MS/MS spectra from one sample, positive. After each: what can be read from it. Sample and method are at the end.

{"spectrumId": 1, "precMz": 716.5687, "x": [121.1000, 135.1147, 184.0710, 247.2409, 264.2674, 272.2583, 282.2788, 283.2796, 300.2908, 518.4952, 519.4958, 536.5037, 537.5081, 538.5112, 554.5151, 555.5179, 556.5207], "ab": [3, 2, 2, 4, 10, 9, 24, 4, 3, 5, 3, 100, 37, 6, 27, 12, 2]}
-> Tentative composition C40H78NO9+. A better scan would help confirm this. Observed at 604 s.

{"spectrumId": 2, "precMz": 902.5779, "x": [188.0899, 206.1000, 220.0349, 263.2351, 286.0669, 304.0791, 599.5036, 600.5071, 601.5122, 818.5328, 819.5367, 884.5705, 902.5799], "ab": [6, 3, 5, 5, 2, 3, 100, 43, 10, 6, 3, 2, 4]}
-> C47H85NO13P+; most likely C47H84NO13P as [M+H]+. No structure assigned. Observed at 612 s.

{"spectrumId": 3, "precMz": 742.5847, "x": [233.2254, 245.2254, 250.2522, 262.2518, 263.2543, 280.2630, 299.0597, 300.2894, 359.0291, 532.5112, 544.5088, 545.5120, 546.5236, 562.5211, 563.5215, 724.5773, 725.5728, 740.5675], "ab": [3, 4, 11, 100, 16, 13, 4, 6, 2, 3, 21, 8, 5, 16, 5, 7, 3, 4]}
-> C42H80NO9+; most likely C42H79NO9 as [M+H]+. No structure assigned. Class: Sphingolipids. A better scan would help confirm this. Confidence 0.92. Observed at 627 s.
Fragment ions: 245.2254: C18H29+ | 262.2518: C18H32N+

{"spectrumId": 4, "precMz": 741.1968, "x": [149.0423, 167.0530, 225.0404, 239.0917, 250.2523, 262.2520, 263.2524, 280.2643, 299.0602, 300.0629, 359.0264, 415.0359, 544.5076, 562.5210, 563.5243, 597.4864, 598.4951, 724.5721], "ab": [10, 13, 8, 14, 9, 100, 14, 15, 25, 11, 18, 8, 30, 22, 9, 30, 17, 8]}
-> Reads as siloxane background ion. Confidence 0.95. Observed at 629 s.

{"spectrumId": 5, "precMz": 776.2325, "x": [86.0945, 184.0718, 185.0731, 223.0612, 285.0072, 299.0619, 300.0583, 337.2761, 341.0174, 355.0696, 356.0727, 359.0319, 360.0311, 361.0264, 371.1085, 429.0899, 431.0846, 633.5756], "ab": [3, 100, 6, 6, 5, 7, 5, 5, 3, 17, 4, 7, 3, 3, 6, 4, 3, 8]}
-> Reads as siloxane background ion. Confidence 0.95. Observed at 629 s.

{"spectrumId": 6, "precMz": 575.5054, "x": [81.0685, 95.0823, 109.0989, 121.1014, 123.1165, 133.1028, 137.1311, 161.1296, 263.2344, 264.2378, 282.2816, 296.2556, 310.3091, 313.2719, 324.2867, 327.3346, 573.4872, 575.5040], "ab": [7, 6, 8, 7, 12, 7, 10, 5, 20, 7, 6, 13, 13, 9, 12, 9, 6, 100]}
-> Small ions: 137.1311 C10H17+, 123.1165 C9H15+, 81.0685 C6H9+. No formula scored well. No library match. Observed at 632 s.

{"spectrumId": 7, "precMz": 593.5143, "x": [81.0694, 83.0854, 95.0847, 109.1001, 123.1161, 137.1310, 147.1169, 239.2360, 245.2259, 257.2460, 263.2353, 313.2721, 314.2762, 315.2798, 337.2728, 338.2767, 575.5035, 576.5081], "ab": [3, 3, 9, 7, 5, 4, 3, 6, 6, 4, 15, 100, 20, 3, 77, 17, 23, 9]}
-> Tentative composition C37H69O5+. Observed at 635 s.

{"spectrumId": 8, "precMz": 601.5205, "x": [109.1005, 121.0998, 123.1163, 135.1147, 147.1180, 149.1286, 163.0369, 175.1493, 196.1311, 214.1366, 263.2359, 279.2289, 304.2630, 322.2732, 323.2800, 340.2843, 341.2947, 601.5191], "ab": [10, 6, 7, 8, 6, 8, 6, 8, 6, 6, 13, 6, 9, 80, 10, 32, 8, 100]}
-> Small ions: 123.1163 C9H15+, 121.0998 C9H13+, 109.1005 C8H13+. No formula scored well. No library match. Observed at 637 s.

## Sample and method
Source given for the study: food metagenome
Instrument: maXis
Material: food and beverage
Method: C18 RP-UHPLC, Bruker maXis Impact Q-TOF, positive mode LC-MS/MS
Extract: ethanol
Study: Global Foodomics dataset 3500
